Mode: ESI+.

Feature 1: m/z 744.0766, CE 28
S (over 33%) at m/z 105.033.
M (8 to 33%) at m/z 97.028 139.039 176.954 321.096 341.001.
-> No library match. Formula: undetermined. Fragments with one fitting formula: 139.039 C7H7O3+, 97.028 C5H5O2+.

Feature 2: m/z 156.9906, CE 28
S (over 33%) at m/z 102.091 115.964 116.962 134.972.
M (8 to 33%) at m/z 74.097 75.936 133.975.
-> Likely inorganic or metal-containing ion.

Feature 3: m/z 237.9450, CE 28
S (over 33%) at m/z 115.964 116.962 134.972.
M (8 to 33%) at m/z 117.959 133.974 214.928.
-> Likely inorganic or metal-containing ion.

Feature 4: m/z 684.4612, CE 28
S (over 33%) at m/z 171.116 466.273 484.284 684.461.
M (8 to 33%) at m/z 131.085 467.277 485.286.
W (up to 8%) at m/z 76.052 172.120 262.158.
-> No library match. Formula: undetermined. Fragments with one fitting formula: 171.116 C13H15+, 131.085 C10H11+.

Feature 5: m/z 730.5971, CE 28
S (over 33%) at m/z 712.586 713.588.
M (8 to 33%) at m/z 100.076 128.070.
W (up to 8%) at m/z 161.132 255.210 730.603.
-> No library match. Formula: undetermined. Fragments with one fitting formula: 161.132 C12H17+, 128.070 C6H10NO2+, 100.076 C5H10NO+.

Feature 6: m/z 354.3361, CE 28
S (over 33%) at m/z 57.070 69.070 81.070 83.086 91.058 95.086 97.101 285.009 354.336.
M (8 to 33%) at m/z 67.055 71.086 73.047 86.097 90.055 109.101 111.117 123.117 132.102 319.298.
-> Ion formula probably C22H44NO2+.
Peak formulas, by exact mass: 354.336: C22H44NO2+ precursor; 319.298: C22H39O+ (H2O + NH3 lost); 132.102: C6H14NO2+; 123.117: C9H15+; 111.117: C8H15+; 109.101: C8H13+; 97.101: C7H13+; 95.086: C7H11+; 90.055: C3H8NO2+; 86.097: C5H12N+; 83.086: C6H11+; 81.070: C6H9+; 71.086: C5H11+; 69.070: C5H9+; 67.055: C5H7+; 57.070: C4H9+

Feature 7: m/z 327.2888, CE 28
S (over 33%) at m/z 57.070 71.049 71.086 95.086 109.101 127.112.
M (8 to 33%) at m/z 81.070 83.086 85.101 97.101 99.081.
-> Tentatively the lipid MG 17:0 (C20H40O4, [M+H-H2O]+).
Peak formulas, by exact mass: 127.112: C8H15O+; 109.101: C8H13+; 99.081: C6H11O+; 97.101: C7H13+; 95.086: C7H11+; 85.101: C6H13+; 83.086: C6H11+; 81.070: C6H9+; 71.086: C5H11+; 71.049: C4H7O+; 57.070: C4H9+

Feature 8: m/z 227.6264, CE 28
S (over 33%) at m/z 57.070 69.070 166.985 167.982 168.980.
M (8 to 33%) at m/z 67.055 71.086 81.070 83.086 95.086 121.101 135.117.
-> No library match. Formula: undetermined.

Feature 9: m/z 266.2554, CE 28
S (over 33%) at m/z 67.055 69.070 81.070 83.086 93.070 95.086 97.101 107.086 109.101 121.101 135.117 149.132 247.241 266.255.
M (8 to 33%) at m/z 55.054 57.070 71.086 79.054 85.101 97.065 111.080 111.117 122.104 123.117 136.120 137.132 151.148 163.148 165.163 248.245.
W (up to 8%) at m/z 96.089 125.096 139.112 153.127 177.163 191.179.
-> Probably FA 18:1, C18H34O2, as [M+H-H2O]+. The selected precursor is its M+1 isotope peak.

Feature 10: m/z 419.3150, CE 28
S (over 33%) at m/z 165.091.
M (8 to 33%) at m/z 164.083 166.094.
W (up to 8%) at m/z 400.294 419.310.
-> Likely formula C26H42O4 ([M+H]+, ion C26H43O4+).
Peak formulas, by exact mass: 165.091: C10H13O2+
Structure candidates for C26H42O4 [M+H]+, most likely first: 11'-Carboxy-alpha-chromanol, Cc1c(C)c2c(c(C)c1O)CCC(C)(CCCC(C)CCCC(C)CCC(=O)O)O2: 0.50; CCCCCCOCCCCCCC(=O)C1(C)CCc2c(C)c(O)c(C)c(C)c2O1: 0.03; none of these: 0.47

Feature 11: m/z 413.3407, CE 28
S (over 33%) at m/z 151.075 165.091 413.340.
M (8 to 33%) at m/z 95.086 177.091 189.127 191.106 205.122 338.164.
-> Ion formula probably C28H45O2+. The call may need more than this one scan.
Peak formulas, by exact mass: 413.340: C28H45O2+ precursor; 205.122: C13H17O2+; 191.106: C12H15O2+; 189.127: C13H17O+; 177.091: C11H13O2+; 165.091: C10H13O2+; 151.075: C9H11O2+; 95.086: C7H11+

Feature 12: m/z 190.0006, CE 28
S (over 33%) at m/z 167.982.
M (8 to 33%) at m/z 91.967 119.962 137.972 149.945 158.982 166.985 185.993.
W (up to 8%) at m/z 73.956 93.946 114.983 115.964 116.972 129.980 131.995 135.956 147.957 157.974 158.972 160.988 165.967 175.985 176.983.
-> Likely inorganic or metal-containing ion.

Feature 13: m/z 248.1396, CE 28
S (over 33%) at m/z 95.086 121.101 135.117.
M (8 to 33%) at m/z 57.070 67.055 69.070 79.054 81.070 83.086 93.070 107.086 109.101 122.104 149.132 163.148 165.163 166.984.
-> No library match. Candidate ion formulas, none certain: C13H18N3O2+ (83% of fragment height). Fragments with one fitting formula: 165.163 C12H21+, 149.132 C11H17+, 135.117 C10H15+, 121.101 C9H13+, 109.101 C8H13+, 107.086 C8H11+, 95.086 C7H11+, 93.070 C7H9+, 83.086 C6H11+, 81.070 C6H9+, 79.054 C6H7+, 69.070 C5H9+, 67.055 C5H7+, 57.070 C4H9+.

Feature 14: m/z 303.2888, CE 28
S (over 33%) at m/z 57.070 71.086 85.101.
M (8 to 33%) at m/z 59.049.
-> [M+H]+ of C18H38O3; a weak lead is 1-(1-dodecoxypropan-2-yloxy)propan-2-ol, CCCCCCCCCCCCOCC(C)OCC(C)O or something close to it. Likely class: Organooxygen compounds.
Peak formulas, by exact mass: 85.101: C6H13+; 71.086: C5H11+; 59.049: C3H7O+; 57.070: C4H9+
Structure candidates for C18H38O3 [M+H]+, most likely first: 1-(1-dodecoxypropan-2-yloxy)propan-2-ol, CCCCCCCCCCCCOCC(C)OCC(C)O: 0.51; 2-(2-dodecoxypropoxy)propan-1-ol, CCCCCCCCCCCCOC(C)COC(C)CO: 0.08; 2-(2-tetradecoxyethoxy)ethanol, CCCCCCCCCCCCCCOCCOCCO: 0.03; none of these: 0.38

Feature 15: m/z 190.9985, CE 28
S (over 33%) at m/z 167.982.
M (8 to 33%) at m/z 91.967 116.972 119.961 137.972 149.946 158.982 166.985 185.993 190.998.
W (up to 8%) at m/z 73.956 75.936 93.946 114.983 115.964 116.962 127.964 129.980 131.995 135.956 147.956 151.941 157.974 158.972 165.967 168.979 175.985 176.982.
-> Likely inorganic or metal-containing ion.

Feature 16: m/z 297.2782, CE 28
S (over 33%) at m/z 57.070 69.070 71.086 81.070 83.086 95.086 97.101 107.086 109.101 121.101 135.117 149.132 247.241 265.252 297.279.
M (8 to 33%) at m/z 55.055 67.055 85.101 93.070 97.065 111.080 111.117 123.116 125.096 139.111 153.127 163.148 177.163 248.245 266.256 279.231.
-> Tentatively the lipid FA 18:1 methyl ester (C19H36O2, [M+H]+).
Peak formulas, by exact mass: 297.279: C19H37O2+ precursor; 265.252: C18H33O+ (CH4O lost); 247.241: C18H31+ (CH6O2 lost); 163.148: C12H19+; 153.127: C10H17O+; 149.132: C11H17+; 139.111: C9H15O+; 135.117: C10H15+; 125.096: C8H13O+; 123.116: C9H15+; 121.101: C9H13+; 111.117: C8H15+; 111.080: C7H11O+; 109.101: C8H13+; 107.086: C8H11+; 97.101: C7H13+; 97.065: C6H9O+; 95.086: C7H11+; 93.070: C7H9+; 85.101: C6H13+; 83.086: C6H11+; 81.070: C6H9+; 71.086: C5H11+; 69.070: C5H9+; 67.055: C5H7+; 57.070: C4H9+; 55.055: C4H7+
